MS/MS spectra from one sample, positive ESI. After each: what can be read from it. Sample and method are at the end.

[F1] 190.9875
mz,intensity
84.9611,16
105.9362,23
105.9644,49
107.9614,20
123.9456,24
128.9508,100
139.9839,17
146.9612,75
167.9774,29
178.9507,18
Reads as inorganic or metal-containing ion. Elutes at 0.5 min.

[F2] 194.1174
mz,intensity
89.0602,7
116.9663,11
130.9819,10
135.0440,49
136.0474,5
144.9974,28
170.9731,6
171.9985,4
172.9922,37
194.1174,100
Tentative composition C11H16NO2+. Elutes at 0.5 min.

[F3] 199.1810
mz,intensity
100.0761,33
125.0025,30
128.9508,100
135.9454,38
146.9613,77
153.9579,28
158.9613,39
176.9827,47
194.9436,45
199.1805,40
Tentative composition C11H23N2O+. The call may need more than this one scan. Much of the strong signal is not assigned to this ion. Elutes at 0.6 min.

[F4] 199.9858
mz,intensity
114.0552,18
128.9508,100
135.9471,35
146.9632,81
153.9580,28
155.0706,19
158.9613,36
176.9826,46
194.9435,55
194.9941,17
Reads as inorganic or metal-containing ion. Elutes at 0.6 min.

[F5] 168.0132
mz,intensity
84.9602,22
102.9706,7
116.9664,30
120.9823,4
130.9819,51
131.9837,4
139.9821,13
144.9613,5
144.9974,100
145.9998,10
Reads as inorganic or metal-containing ion. Elutes at 0.7 min.

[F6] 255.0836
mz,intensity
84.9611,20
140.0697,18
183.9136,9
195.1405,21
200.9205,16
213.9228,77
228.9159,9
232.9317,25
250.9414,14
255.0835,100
Unassigned. Elutes at 0.7 min.

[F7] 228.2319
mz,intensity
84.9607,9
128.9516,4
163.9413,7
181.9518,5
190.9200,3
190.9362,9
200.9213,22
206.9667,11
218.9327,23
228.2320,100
Reads as inorganic or metal-containing ion. Elutes at 0.8 min.

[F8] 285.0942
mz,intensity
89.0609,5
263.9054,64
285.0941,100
Tentative composition C11H18NaO7+. Another ion of the same compound would help confirm this. Elutes at 0.8 min.

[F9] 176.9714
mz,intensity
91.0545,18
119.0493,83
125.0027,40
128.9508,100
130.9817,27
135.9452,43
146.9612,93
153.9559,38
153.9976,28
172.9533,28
Reads as inorganic or metal-containing ion. Elutes at 0.8 min.

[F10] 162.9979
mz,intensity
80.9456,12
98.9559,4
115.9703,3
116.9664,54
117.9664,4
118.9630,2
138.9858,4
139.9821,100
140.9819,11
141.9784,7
Reads as inorganic or metal-containing ion. Elutes at 0.8 min.

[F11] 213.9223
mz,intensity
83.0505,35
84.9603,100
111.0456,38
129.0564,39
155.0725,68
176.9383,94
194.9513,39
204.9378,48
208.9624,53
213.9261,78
Likely iron adduct ion: FeC5H3N2O2Cl+. Elutes at 0.8 min.

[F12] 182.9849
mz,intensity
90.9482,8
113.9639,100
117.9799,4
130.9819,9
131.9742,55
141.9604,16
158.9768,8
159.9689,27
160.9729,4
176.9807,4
Reads as inorganic or metal-containing ion. Elutes at 0.9 min.

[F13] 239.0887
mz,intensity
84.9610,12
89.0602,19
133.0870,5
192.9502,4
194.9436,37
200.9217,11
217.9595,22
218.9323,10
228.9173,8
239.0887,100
Tentative composition C10H16NaO5+. Another ion of the same compound would help confirm this. Elutes at 0.9 min.

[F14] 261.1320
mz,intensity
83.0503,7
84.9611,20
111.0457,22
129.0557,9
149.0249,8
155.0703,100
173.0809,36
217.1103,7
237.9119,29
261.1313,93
Likely pentaethylene glycol, OCCOCCOCCOCCOCCO (C10H22O6, [M+Na]+). Another ion of the same compound would help confirm this. Elutes at 0.9 min.
Assigned peaks: 261.1313: C10H22NaO6+ precursor | 173.0809: C8H13O4+ | 155.0703: C8H11O3+ | 129.0557: C6H9O3+ | 83.0503: C5H7O+

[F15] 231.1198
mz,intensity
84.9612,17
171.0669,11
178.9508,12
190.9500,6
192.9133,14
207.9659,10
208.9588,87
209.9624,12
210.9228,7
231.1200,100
Tentative composition C9H20NaO5+. This scan alone may not settle the call. Much of the strong signal is not assigned to this ion. Elutes at 0.9 min.

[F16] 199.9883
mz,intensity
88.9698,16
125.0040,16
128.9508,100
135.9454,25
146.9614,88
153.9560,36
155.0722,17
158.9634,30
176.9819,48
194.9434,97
Reads as inorganic or metal-containing ion. Elutes at 0.9 min.

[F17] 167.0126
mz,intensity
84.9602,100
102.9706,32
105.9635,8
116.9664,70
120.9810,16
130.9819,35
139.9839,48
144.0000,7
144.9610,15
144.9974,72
Reads as inorganic or metal-containing ion. Elutes at 0.9 min.

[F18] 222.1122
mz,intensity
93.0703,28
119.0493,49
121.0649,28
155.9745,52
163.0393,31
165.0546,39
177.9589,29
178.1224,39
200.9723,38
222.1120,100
Ion formula C12H16NO3+; adduct and structure open. Elutes at 1.0 min.
Assigned peaks: 222.1120: C12H16NO3+ precursor | 178.1224: C11H16NO+ | 165.0546: C9H9O3+ | 163.0393: C9H7O3+ | 121.0649: C8H9O+ | 119.0493: C8H7O+ | 93.0703: C7H9+

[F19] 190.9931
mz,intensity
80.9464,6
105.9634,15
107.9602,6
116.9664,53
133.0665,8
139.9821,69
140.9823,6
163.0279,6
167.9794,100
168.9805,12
Reads as inorganic or metal-containing ion. Elutes at 1.0 min.

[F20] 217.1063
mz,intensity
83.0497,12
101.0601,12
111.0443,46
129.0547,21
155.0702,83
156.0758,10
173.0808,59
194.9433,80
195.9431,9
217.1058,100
By mass alone: 101.0601 C5H9O2+, 83.0497 C5H7O+. Elutes at 1.0 min.

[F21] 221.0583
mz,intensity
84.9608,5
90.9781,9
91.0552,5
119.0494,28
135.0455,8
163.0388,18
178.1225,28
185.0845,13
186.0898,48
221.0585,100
Tentative composition C10H10ClN4+. The call may need more than this one scan. Elutes at 1.0 min.

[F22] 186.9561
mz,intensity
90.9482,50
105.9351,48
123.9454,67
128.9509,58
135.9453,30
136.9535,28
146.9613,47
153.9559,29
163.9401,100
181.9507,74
Reads as inorganic or metal-containing ion. Elutes at 1.0 min.

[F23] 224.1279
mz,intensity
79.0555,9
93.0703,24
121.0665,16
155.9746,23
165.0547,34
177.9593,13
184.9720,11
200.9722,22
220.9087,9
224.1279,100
Tentative composition C12H18NO3+. This scan alone may not settle the call. Elutes at 1.1 min.

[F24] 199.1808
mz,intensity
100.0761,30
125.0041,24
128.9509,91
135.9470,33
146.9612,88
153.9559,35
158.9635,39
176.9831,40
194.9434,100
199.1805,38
Tentative composition C11H23N2O+. The call may need more than this one scan. Much of the strong signal is not assigned to this ion. Elutes at 1.1 min.

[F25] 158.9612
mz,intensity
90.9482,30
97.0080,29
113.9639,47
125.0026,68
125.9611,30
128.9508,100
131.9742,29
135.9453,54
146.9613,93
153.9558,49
Reads as inorganic or metal-containing ion. Elutes at 1.2 min.

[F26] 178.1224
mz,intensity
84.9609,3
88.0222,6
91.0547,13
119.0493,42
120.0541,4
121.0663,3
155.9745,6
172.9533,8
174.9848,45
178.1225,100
Ion formula C11H16NO+; adduct and structure open. Elutes at 1.2 min.

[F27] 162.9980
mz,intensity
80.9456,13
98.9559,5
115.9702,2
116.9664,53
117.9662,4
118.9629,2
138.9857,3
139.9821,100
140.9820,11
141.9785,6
Reads as inorganic or metal-containing ion. Elutes at 1.3 min.

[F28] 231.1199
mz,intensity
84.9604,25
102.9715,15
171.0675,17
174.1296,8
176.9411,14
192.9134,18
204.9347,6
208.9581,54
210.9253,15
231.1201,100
Tentative composition C9H20NaO5+. This scan alone may not settle the call. Much of the strong signal is not assigned to this ion. Elutes at 1.3 min.

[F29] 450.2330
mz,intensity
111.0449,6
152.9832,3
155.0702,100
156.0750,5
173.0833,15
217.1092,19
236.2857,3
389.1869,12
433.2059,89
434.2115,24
Tentative composition C20H36NO10+. This scan alone may not settle the call. Elutes at 1.3 min.

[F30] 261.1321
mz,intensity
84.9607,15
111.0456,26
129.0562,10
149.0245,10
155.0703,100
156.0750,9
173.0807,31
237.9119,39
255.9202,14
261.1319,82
Likely magnesium adduct ion: MgC12H19N3O2+. Elutes at 1.3 min.

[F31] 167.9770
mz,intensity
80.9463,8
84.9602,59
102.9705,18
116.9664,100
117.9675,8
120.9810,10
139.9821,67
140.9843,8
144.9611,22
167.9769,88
Reads as inorganic or metal-containing ion. Elutes at 1.3 min.

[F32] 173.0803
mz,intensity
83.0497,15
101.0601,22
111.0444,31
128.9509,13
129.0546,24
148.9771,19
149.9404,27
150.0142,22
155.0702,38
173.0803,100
Ion formula C8H13O4+; adduct and structure open. Elutes at 1.3 min.

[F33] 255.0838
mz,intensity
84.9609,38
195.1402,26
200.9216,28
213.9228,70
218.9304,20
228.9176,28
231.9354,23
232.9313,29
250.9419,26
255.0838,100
Tentative composition C10H16NaO6+. Another ion of the same compound would help confirm this. Much of the strong signal is not assigned to this ion. Elutes at 1.3 min.

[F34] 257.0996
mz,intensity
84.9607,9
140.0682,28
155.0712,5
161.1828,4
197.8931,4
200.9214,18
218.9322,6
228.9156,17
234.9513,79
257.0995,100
Ion formula C10H18NaO6+; adduct and structure open. Another ion of the same compound would help confirm this. Much of the strong signal is not assigned to this ion. Elutes at 1.4 min.

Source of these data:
MS platform: Q Exactive
Study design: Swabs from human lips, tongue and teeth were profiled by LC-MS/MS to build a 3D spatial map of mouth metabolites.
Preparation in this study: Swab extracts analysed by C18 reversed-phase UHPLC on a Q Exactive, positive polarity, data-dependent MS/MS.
Method: C18 RP-UHPLC, Q Exactive, positive mode
Run type: standard
Title: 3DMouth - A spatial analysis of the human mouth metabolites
